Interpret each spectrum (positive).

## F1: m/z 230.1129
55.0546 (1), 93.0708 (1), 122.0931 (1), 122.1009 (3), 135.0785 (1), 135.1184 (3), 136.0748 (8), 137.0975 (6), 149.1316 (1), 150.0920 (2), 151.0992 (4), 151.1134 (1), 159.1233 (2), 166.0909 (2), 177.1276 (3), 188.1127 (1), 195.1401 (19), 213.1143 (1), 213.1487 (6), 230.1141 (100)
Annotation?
Formula: undetermined. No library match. tR 0.4 min.

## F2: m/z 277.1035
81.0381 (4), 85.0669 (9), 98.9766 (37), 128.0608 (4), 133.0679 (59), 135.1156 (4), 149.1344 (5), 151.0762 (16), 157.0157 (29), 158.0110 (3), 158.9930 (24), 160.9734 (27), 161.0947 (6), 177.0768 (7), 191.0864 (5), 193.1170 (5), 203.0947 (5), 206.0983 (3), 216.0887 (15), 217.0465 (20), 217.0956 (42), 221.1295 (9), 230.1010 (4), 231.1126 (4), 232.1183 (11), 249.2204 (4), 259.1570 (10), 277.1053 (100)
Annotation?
Tentative formulas, best first: C11H21N2O2S2+, score 0.09. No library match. tR 0.8 min.

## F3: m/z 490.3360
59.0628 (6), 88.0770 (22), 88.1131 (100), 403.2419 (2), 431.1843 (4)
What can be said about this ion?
Small ions: 88.1131 C5H14N+. Tentative formulas, best first: C25H48NO8+, score 0.09. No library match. tR 1.4 min.

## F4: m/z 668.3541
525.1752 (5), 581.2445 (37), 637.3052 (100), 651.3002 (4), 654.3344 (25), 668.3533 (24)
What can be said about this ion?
Tentative formulas, best first: C30H54NO15+, score 0.10. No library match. tR 2.7 min.

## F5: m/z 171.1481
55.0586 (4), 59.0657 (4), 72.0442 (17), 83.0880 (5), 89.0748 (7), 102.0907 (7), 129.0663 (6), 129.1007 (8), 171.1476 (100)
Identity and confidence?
Precursor loses C3H6 to 129.1007. Small ions: 72.0442 C3H6NO+. Formula: undetermined. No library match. tR 5.1 min.

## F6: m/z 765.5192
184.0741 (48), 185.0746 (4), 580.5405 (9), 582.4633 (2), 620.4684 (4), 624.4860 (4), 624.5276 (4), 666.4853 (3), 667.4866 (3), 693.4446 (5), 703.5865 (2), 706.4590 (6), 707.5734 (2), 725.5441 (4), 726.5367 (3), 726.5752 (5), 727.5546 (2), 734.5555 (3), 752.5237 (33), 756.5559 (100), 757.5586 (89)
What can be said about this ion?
Ion formula probably C42H74N2O8P+. tR 5.7 min.

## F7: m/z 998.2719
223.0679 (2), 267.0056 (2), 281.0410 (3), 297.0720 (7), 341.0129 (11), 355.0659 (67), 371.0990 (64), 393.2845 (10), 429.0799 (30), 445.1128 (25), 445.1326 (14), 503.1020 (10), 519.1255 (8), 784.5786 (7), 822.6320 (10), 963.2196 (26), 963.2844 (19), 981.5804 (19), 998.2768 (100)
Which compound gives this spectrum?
Reads as siloxane background ion. This scan alone may not settle the call. tR 7.2 min.

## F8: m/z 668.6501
264.2707 (3), 265.2527 (1), 265.2714 (1), 282.2781 (4, C18H36NO+), 300.2894 (2, C18H38NO2+), 318.3011 (2, C18H40NO3+), 339.2883 (8, C21H39O3+), 368.3936 (2), 369.3018 (5), 369.3340 (8, C23H45O3+), 381.3049 (1), 383.3166 (1), 409.3287 (2), 437.3669 (2), 451.3743 (1), 479.4083 (1), 481.4353 (1), 535.4798 (2), 549.4948 (1), 563.5056 (1), 591.5263 (1), 606.6075 (1), 624.6168 (2), 632.6364 (7, C42H82NO2+), 633.5833 (25), 650.6425 (42, C42H84NO3+), 651.3403 (1), 668.6537 (100, precursor)
What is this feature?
Tentatively the lipid Cer 42:0;O3 (C42H85NO4, [M+H]+). tR 8.5 min.

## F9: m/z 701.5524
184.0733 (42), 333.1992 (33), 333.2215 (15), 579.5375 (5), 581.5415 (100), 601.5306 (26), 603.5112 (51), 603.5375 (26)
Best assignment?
Tentative formulas, best first: C40H78O7P+, score 0.27. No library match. tR 8.8 min.

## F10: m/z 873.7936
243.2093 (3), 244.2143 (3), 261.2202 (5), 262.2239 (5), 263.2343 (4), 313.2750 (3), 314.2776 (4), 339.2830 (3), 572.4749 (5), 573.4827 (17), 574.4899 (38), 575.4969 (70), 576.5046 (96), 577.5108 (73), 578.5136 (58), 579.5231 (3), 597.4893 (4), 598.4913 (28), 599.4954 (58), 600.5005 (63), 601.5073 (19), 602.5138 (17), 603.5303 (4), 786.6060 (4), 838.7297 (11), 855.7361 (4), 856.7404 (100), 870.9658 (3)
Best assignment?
Ion formula probably C56H105O6+. This ion alone may not settle the call. tR 10.0 min.

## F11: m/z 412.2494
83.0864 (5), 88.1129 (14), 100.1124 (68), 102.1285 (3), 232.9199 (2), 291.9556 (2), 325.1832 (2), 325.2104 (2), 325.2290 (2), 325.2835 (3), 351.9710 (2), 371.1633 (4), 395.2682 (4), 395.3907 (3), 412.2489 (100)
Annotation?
Tentative formulas, best first: C25H34NO4+, score 0.52. The first would be C25H33NO4 as [M+H]+. Assuming C25H34NO4+: main product ions: 102.1285 C6H16N+, 100.1124 C6H14N+, 88.1129 C5H14N+, 83.0864 C6H11+. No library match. tR 15.8 min.

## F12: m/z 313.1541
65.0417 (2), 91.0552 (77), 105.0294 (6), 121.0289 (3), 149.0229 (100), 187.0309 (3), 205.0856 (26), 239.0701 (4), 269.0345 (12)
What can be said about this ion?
Small ions: 91.0552 C7H7+. Tentative formulas, best first: C18H21N2O3+, score 0.48. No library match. tR 16.4 min.

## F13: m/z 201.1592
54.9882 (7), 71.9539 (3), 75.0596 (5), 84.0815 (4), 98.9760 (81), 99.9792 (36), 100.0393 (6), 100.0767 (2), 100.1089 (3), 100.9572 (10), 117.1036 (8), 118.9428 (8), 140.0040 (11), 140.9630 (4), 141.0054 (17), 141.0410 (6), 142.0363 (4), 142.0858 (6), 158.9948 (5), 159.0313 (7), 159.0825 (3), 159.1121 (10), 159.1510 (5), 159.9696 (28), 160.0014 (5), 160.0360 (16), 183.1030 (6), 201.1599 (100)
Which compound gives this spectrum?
Precursor loses C3H6 to 159.1121. Small ions: 100.0393 C4H6NO2+. Formula: undetermined. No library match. tR 18.8 min.

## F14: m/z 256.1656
59.0525 (6), 84.0822 (7), 85.0409 (5), 89.0622 (4), 101.1069 (3), 105.0341 (22, C7H5O+), 110.0252 (3), 113.9509 (9), 127.0503 (3), 127.0868 (25, C6H11N2O+), 131.0836 (3), 133.0858 (6), 154.0880 (3), 154.9776 (10), 154.9999 (3), 155.0464 (3), 155.0802 (5), 155.1182 (3), 163.0749 (63, C10H11O2+), 173.0933 (3), 173.1283 (6, C8H17N2O2+), 196.0098 (3), 196.9164 (4), 197.0948 (7), 197.1307 (4), 214.1546 (12, C10H20N3O2+), 239.1405 (100, C12H19N2O3+), 256.1660 (47, precursor)
What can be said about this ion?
Ion formula probably C12H22N3O3+. tR 18.9 min.

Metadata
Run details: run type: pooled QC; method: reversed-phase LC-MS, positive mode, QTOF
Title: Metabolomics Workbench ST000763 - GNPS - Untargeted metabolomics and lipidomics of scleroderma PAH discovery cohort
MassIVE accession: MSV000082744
